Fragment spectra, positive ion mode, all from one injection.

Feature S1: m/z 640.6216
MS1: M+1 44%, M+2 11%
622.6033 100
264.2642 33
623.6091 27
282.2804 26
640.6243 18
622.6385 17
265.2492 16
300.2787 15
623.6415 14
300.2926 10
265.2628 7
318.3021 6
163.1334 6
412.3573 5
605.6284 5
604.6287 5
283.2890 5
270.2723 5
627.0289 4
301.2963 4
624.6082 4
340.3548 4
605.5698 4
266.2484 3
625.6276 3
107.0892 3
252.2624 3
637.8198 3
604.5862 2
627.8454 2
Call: Ion formula probably C40H82NO4+. tR 5.9 min. Collision energy 20.

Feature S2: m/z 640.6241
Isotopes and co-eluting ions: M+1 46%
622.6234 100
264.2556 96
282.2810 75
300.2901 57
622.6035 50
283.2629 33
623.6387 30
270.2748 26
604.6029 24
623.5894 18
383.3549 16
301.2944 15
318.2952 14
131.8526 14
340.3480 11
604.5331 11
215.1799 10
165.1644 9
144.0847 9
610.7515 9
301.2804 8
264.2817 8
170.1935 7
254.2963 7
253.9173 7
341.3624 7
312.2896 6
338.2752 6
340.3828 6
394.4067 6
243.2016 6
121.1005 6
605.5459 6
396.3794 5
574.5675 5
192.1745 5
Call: The ion is C40H82NO4+. This scan alone may not settle the call. Much of the strong signal is not assigned to this ion. tR 5.9 min. Collision energy 20.

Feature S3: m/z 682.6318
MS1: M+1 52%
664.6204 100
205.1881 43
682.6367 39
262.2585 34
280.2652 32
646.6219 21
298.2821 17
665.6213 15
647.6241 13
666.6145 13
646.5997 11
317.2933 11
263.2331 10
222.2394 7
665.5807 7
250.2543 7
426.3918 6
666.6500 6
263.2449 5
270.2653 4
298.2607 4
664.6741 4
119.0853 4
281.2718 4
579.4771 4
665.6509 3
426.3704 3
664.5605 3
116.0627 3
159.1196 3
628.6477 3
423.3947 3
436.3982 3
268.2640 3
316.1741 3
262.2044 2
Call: Ion formula probably C42H84NO5+. Likely class: Sphingolipids. (p = 0.90). tR 5.9 min. Collision energy 20.
Annotated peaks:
682.6367 C42H84NO5+ (precursor)
664.6204 C42H82NO4+ (H2O lost)
426.3918 C26H52NO3+
280.2652 C18H34NO+
250.2543 C17H32N+

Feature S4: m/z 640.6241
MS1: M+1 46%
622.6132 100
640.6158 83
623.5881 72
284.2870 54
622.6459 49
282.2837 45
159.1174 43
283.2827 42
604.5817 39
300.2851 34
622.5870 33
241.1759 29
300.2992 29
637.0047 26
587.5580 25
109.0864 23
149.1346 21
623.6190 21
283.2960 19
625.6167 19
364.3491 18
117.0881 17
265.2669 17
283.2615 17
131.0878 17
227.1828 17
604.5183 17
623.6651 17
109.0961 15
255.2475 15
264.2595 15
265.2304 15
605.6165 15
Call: Neutral losses: H2O to 622.6132. By mass alone: 159.1174 C12H15+. No formula scored well. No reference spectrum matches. tR 5.9 min. Collision energy 20.

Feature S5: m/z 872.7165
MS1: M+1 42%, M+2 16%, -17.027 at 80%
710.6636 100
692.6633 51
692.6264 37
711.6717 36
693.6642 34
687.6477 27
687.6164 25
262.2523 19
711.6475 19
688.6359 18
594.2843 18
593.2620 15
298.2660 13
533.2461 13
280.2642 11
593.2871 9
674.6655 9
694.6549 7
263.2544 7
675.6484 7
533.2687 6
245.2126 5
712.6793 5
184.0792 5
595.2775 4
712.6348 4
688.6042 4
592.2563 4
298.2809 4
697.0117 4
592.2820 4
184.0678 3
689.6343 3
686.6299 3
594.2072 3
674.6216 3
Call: Ion C50H98NO10+, likely [M+H]+ of C50H97NO10; structure open. Likely class: Sphingolipids. (p = 0.85). tR 5.9 min. Collision energy 20.
Annotated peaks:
712.6793 C44H90NO5+
711.6475 C44H87O6+
710.6636 C44H88NO5+
688.6359 C45H84O4+•
687.6477 C42H87O6+
687.6164 C41H83O7+
298.2660 C22H34+•
280.2642 C18H34NO+
262.2523 C18H32N+
245.2126 C14H29O3+

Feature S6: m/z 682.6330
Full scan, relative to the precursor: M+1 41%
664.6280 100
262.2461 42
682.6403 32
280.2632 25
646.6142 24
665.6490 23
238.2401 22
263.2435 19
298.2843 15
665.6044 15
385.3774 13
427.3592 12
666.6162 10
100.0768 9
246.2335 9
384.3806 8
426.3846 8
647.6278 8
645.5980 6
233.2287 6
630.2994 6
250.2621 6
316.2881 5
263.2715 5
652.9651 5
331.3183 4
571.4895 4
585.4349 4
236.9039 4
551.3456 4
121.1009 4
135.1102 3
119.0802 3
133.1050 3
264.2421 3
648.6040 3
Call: Ion C42H84NO5+, likely [M+H]+ of C42H83NO5; structure open. Likely class: Sphingolipids. (p = 0.75). tR 5.9 min. Collision energy 20.
Annotated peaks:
682.6403 C42H84NO5+ (precursor)
665.6044 C42H81O5+ (NH3 lost)
664.6280 C42H82NO4+ (H2O lost)
646.6142 C42H80NO3+ (2 H2O lost)
280.2632 C18H34NO+

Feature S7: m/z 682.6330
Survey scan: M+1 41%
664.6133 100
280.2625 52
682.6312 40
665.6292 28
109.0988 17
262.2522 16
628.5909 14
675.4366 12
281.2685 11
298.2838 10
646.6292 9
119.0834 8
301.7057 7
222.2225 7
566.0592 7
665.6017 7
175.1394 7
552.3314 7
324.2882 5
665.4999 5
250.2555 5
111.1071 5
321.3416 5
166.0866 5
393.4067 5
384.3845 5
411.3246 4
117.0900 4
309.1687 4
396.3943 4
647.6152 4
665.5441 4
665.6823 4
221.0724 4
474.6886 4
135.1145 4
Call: Ion formula probably C42H84NO5+. tR 5.9 min. Collision energy 20.

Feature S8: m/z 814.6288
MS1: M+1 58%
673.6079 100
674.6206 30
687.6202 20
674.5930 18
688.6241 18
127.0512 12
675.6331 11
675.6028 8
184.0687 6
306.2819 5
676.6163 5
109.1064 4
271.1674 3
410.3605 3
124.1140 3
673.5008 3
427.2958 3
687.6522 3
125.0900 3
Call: Ion formula probably C46H89NO8P+. Likely class: Glycerophospholipids. (p = 0.75). tR 6.0 min. Collision energy 20.
Annotated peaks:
688.6241 C44H82NO4+
675.6028 C40H84O5P+
674.6206 C40H85NO4P+
127.0512 C3H12O3P+

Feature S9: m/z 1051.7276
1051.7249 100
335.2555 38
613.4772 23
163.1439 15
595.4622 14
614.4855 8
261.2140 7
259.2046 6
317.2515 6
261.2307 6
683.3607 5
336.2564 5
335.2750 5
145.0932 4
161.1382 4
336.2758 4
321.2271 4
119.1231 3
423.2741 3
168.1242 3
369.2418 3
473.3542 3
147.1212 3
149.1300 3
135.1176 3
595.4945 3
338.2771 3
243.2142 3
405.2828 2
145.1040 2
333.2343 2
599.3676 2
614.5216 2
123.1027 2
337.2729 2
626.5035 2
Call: By mass alone: 163.1439 C7H19N2O2+, 135.1176 C10H15+. No formula scored well. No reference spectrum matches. tR 6.0 min. Collision energy 20.

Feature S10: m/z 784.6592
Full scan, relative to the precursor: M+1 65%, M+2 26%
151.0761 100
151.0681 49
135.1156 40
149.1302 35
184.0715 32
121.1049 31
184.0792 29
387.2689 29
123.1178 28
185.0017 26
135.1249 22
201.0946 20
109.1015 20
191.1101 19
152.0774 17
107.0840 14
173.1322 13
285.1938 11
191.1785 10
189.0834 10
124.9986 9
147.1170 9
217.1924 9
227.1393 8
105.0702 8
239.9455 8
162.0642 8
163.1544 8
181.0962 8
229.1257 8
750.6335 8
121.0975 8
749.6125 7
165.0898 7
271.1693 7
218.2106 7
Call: By mass alone: 173.1322 C13H17+, 163.1544 C6H19N4O+, 151.0761 C9H11O2+, 147.1170 C11H15+, 123.1178 C9H15+, 109.1015 C8H13+, 105.0702 C8H9+. No formula scored well. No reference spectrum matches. tR 6.0 min. Collision energy 20.

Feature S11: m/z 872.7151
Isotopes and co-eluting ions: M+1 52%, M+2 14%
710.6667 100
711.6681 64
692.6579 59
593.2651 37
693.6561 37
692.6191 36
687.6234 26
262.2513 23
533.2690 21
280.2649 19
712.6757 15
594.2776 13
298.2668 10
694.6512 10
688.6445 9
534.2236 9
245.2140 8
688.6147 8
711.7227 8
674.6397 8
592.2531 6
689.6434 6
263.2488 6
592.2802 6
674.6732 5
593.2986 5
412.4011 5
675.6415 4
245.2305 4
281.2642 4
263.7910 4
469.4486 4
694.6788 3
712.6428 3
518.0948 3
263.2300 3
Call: Probably HexCer 44:1;O4, C50H97NO10, as [M+H]+. (p = 0.75). tR 6.0 min. Collision energy 20.
Annotated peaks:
712.6757 C48H88O3+•
711.7227 C46H95O4+
711.6681 C48H87O3+
710.6667 C44H88NO5+
694.6512 C47H84NO2+
693.6561 C48H85O2+
692.6579 C44H86NO4+
692.6191 C43H82NO5+
689.6434 C45H85O4+
688.6445 C41H86NO6+
675.6415 C48H83O+
280.2649 C18H34NO+

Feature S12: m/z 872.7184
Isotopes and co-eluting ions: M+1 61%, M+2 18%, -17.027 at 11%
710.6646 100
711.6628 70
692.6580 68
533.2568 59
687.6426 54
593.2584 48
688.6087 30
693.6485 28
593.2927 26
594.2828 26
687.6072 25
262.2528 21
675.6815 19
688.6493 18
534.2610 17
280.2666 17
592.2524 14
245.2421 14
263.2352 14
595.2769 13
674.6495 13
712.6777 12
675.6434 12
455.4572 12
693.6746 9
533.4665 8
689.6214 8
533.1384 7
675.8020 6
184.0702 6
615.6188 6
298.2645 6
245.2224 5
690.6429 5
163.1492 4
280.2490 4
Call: Ion formula probably C50H98NO10+. This scan alone may not settle the call. tR 6.0 min. Collision energy 20.

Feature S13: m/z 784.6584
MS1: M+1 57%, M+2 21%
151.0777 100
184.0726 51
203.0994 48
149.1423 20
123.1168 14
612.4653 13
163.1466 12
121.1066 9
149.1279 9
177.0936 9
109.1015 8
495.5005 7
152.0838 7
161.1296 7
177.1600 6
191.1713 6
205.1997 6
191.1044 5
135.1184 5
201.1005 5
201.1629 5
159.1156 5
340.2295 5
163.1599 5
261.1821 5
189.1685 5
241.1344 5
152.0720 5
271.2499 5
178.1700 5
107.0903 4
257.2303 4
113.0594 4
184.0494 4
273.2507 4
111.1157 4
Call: By mass alone: 149.1279 C6H17N2O2+, 123.1168 C9H15+, 109.1015 C8H13+. No formula scored well. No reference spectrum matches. tR 6.0 min. Collision energy 20.

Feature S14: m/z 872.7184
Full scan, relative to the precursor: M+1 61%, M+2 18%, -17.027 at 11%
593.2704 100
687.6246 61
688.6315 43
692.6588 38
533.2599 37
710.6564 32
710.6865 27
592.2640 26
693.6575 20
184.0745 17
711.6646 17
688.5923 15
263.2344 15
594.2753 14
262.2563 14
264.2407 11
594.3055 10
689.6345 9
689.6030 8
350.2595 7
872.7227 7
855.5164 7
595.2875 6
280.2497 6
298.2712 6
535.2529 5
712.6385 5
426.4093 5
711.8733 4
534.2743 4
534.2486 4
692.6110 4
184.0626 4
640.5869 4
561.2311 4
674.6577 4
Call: The ion is C50H98NO10+. This scan alone may not settle the call. tR 6.0 min. Collision energy 20.

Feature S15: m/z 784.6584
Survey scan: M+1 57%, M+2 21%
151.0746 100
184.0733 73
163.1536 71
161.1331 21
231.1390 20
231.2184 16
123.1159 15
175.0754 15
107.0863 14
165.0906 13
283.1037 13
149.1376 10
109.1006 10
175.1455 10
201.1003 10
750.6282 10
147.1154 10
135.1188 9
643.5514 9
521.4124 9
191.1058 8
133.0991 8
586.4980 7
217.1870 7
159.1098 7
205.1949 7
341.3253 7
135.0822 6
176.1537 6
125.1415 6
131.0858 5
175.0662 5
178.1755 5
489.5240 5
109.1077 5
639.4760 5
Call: By mass alone: 161.1331 C12H17+, 131.0858 C10H11+, 109.1006 C8H13+, 107.0863 C8H11+. No formula scored well. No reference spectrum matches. tR 6.0 min. Collision energy 20.

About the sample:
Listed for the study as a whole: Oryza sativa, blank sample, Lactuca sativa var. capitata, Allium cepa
Mass spectrometer: Waters Xevo G2 Q-Tof
Run details: organism: Zea mays subsp. Mays; tissue: leaf, stem; growth med: soil (promix and vermiculite); cultivar: Superior corn
Title: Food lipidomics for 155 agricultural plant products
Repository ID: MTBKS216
